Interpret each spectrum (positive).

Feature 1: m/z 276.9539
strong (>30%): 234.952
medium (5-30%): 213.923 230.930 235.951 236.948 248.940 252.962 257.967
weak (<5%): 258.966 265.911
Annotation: Reads as inorganic or metal-containing ion. tR 1.4 min.

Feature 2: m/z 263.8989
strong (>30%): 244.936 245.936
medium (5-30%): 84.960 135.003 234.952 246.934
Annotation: Reads as inorganic or metal-containing ion. tR 1.8 min.

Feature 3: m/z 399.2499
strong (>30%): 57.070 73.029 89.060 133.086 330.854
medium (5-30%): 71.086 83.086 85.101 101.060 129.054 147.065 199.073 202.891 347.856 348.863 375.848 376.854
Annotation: Likely Tri(butoxyethyl)phosphate, CCCCOCCOP(=O)(OCCOCCCC)OCCOCCCC or a close isomer (C18H39O7P, [M+H]+). tR 2.0 min.
Peak assignments: m/z 57.070 C4H9+ | m/z 71.086 C5H11+ | m/z 73.029 C3H5O2+ | m/z 83.086 C6H11+ | m/z 85.101 C6H13+ | m/z 89.060 C4H9O2+ | m/z 101.060 C5H9O2+ | m/z 129.054 C6H9O3+ | m/z 133.086 C6H13O3+ | m/z 147.065 C6H11O4+ | m/z 199.073 C6H16O5P+
Chance of each structure for C18H39O7P [M+H]+: 0.41 Tri(butoxyethyl)phosphate, CCCCOCCOP(=O)(OCCOCCCC)OCCOCCCC | 0.59 not listed

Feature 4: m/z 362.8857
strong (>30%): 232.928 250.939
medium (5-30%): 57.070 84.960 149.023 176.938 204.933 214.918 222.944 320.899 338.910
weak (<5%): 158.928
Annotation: Reads as inorganic or metal-containing ion. tR 2.5 min.

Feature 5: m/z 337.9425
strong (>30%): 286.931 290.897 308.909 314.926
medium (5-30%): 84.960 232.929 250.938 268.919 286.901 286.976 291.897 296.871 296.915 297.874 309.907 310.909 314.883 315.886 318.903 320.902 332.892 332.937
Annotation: Reads as inorganic or metal-containing ion. tR 2.6 min.

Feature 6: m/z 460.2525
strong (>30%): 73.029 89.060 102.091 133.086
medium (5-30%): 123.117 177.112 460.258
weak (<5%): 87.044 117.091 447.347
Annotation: By mass alone: 123.117 C9H15+, 102.091 C5H12NO+, 89.060 C4H9O2+, 73.029 C3H5O2+. Possible markers: 89.060 (polyethylene glycol unit). Ranked ion formulas (unconfirmed): C22H38NO9+, score 0.41. tR 3.1 min.

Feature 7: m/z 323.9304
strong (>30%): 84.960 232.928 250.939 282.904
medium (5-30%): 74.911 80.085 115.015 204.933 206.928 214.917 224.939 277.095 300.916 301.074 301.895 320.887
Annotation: Reads as inorganic or metal-containing ion. tR 3.4 min.

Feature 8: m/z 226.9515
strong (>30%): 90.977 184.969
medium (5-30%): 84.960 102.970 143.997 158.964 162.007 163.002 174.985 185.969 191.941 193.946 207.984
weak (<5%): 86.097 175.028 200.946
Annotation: Reads as inorganic or metal-containing ion. tR 3.7 min.

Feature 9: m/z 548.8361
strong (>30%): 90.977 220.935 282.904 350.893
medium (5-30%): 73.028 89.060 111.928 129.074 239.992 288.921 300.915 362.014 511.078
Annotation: Reads as inorganic or metal-containing ion. tR 4.7 min.

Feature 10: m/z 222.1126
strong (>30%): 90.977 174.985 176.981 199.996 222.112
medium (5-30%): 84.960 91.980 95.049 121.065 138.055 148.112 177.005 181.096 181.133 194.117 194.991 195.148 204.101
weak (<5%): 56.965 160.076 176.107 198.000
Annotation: Tentative composition C12H16NO3+. The call may need more than this one scan. Much of the strong signal is not assigned to this ion. tR 5.9 min.

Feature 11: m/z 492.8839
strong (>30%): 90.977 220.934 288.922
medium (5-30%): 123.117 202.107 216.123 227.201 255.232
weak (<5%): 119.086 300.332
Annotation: Reads as inorganic or metal-containing ion. tR 6.0 min.

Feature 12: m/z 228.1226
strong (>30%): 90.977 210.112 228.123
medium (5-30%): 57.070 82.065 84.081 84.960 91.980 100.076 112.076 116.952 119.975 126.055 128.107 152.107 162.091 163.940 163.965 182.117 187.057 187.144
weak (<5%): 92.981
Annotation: Tentative composition C11H18NO4+. tR 6.5 min.

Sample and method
Mass spectrometer: Q Exactive
Study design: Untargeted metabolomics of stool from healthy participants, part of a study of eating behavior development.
Run type: blank
Method: C18 RP-UHPLC, Q Exactive, positive mode
Dataset: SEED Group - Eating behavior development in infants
Keywords: Metabolomics
